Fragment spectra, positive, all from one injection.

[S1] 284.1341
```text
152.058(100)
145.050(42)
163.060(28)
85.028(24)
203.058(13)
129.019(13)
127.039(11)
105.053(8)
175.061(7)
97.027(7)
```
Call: Likely formula C10H18O8 ([M+NH4]+, ion C10H22NO8+). This ion alone may not settle the call. RT 33 s.
Peaks: 85.028 C4H5O2+; 127.039 C6H7O3+; 129.019 C5H5O4+; 145.050 C6H9O4+; 163.060 C6H11O5+; 175.061 C7H11O5+

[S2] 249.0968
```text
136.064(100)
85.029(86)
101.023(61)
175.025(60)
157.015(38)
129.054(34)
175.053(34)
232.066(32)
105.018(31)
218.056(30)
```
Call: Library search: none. Formula: undetermined. Fragments with one fitting formula: 101.023 C4H5O3+, 85.029 C4H5O2+. RT 43 s.

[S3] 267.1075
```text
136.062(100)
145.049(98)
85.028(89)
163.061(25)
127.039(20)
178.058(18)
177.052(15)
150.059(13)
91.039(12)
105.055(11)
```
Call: The ion is C10H19O8+. This ion alone may not settle the call. RT 37 s.
Peaks: 85.028 C4H5O2+; 91.039 C3H7O3+; 105.055 C4H9O3+; 127.039 C6H7O3+; 145.049 C6H9O4+; 163.061 C6H11O5+

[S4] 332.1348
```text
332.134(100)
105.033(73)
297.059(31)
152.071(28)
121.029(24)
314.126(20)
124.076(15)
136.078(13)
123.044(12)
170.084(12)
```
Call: [M+H]+ of C14H21NO8; a weak lead is Pyridoxine + O-Hex, Cc1ncc(COC2OC(CO)C(O)C(O)C2O)c(CO)c1O or something close to it. Class: Pyridines and derivatives. This scan alone may not settle the call. RT 27 s.
Ranked candidates for C14H21NO8 [M+H]+: Pyridoxine + O-Hex, Cc1ncc(COC2OC(CO)C(O)C(O)C2O)c(CO)c1O (0.20); Cc1ncc(COCC2OC(O)C(O)C(O)C2O)c(CO)c1O (0.05); Cc1ncc(COC2(CO)OC(CO)C(O)C2O)c(CO)c1O (0.03); none of these (0.72)
Peaks: 105.033 C7H5O+; 121.029 C7H5O2+; 123.044 C7H7O2+; 124.076 C7H10NO+; 152.071 C8H10NO2+; 332.134 precursor

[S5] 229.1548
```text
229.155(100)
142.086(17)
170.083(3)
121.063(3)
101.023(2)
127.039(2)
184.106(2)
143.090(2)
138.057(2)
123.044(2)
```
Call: Tentative composition C11H21N2O3+. This spectrum alone may not be enough to confirm it. RT 30 s.
Peaks: 101.023 C4H5O3+; 123.044 C7H7O2+; 127.039 C6H7O3+; 142.086 C7H12NO2+; 229.155 precursor

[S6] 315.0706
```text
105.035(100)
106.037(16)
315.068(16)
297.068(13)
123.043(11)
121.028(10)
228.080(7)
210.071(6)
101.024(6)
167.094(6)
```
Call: Tentative composition C13H15O9+. This ion alone may not settle the call. RT 40 s.
Peaks: 101.024 C4H5O3+; 105.035 C7H5O+; 121.028 C7H5O2+; 315.068 precursor

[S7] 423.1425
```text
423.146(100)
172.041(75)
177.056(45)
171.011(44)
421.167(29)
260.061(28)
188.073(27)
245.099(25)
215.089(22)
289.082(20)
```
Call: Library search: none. Formula: undetermined. RT 44 s.

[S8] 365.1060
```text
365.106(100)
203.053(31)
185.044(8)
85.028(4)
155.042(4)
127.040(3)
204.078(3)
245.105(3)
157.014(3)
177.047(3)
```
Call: Tentative composition C12H22NaO11+. RT 22 s.
Peaks: 85.028 C4H5O2+; 127.040 C6H7O3+; 185.044 C8H9O5+; 203.053 C6H12NaO6+; 365.106 precursor

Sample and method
Source: Citrus sinensis
Instrument: maXis 4G
Preparation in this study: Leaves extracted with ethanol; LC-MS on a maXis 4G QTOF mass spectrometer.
Extract: ethanol
Material: leaf
Method: maXis 4G LC-MS
Title: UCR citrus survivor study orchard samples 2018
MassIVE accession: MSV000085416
